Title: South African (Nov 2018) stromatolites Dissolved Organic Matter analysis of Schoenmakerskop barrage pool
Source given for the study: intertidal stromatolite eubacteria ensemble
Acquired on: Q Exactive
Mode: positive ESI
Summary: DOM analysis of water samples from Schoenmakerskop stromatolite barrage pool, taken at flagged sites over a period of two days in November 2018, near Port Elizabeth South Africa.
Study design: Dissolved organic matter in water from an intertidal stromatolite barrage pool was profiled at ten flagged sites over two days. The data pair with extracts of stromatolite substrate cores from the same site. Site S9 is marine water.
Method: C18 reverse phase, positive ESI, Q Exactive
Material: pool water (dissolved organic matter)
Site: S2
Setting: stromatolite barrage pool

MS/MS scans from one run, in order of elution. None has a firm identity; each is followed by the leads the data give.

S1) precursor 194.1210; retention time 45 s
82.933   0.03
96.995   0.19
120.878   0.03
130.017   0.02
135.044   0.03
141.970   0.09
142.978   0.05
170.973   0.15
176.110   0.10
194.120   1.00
Mass differences fit H2O to 176.110.

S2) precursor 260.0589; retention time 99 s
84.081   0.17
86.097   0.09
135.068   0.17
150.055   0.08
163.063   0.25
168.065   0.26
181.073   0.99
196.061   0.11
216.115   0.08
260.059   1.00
Candidate ion formulas, none certain: C10H14NO5S+ (67% of fragment height). If right, neutral C10H13NO5S, [M+H]+. If C10H14NO5S+: assigned ions: 196.061 C9H10NO4+, 168.065 C8H10NO3+, 150.055 C8H8NO2+, 84.081 C5H10N+.

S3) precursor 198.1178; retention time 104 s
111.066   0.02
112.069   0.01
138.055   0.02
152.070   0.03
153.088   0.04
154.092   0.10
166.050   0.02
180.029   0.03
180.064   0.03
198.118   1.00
No confident match or formula.

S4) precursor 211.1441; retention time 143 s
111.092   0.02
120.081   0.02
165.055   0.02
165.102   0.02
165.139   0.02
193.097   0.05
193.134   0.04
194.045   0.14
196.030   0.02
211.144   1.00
Ion formula probably C11H19N2O2+.

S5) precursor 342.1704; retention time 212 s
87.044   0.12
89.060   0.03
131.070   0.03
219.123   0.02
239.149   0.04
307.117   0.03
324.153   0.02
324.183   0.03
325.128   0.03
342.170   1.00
Ion formula probably C20H24NO4+.

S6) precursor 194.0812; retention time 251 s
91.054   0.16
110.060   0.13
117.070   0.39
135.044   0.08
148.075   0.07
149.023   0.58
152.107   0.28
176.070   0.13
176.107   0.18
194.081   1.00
Ion C10H12NO3+, likely [M+H]+ of C10H11NO3; structure open. Estimated probability 0.85.
Annotated peaks: 91.054 C7H7+ | 110.060 C6H8NO+ | 117.070 C9H9+ | 135.044 C8H7O2+ | 148.075 C9H10NO+ | 149.023 C8H5O3+ | 176.070 C10H10NO2+ | 194.081 C10H12NO3+ (precursor)

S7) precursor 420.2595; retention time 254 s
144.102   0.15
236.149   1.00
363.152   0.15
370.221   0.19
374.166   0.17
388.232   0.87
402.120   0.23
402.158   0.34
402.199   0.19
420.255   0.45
Mass differences fit CH4O to 388.232. By mass alone: 144.102 C7H14NO2+.

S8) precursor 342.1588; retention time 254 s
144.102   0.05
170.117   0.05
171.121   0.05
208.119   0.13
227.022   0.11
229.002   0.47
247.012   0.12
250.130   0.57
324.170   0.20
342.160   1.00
By mass alone: 170.117 C9H16NO2+, 144.102 C7H14NO2+.

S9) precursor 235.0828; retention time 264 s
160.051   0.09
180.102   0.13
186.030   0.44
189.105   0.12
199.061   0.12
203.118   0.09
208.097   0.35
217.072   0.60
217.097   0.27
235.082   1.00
Tentatively CCC(=O)c1cnc2[nH]c(=O)n(C)c(=O)c2n1 or a related isomer (C10H10N4O3, [M+H]+). Estimated probability 0.50.
Ranked candidates for C10H10N4O3 [M+H]+: CCC(=O)c1cnc2[nH]c(=O)n(C)c(=O)c2n1 0.26 | none of these 0.74
Annotated peaks: 160.051 C8H6N3O+ | 199.061 C10H7N4O+ | 217.072 C10H9N4O2+ | 235.082 C10H11N4O3+ (precursor)

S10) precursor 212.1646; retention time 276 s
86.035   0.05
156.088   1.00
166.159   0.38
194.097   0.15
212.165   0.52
Ion C12H22NO2+, likely [M+H]+ of C12H21NO2; structure open.

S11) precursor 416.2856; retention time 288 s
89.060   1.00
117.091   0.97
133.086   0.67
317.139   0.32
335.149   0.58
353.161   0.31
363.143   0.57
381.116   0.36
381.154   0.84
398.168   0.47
The ion is C18H42NO9+.

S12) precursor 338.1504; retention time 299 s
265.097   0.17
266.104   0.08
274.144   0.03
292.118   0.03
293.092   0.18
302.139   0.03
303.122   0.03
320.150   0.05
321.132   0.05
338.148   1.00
[M+H]+ of C19H19N3O3; probably Zolpidem carboxylic acid, Cc1ccc2nc(-c3ccc(C(=O)O)cc3)c(CC(=O)N(C)C)n2c1 or a near isomer. Likely class: Azoles. Estimated probability 0.86.
Ranked candidates for C19H19N3O3 [M+H]+: Zolpidem carboxylic acid, Cc1ccc2nc(-c3ccc(C(=O)O)cc3)c(CC(=O)N(C)C)n2c1 0.20 | Cc1ccc(-c2nc3ccc(C(=O)O)cn3c2CC(=O)N(C)C)cc1 0.08 | none of these 0.72
Annotated peaks: 265.097 C16H13N2O2+ | 266.104 C16H14N2O2+• | 293.092 C17H13N2O3+ | 338.148 C19H20N3O3+ (precursor)

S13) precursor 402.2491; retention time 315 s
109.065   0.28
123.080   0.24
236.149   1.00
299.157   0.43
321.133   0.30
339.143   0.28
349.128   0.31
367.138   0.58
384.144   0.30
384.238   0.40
Mass differences fit H2O to 384.238. By mass alone: 123.080 C8H11O+, 109.065 C7H9O+.

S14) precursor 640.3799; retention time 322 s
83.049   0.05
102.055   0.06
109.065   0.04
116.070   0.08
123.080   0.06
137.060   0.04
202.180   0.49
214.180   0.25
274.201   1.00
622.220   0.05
By mass alone: 123.080 C8H11O+, 116.070 C5H10NO2+, 102.055 C4H8NO2+, 83.049 C5H7O+. Candidate ion formulas, none certain: C32H54N3O10+ (83% of fragment height).

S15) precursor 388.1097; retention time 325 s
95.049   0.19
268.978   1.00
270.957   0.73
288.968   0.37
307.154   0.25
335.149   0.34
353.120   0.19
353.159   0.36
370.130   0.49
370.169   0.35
By mass alone: 95.049 C6H7O+.
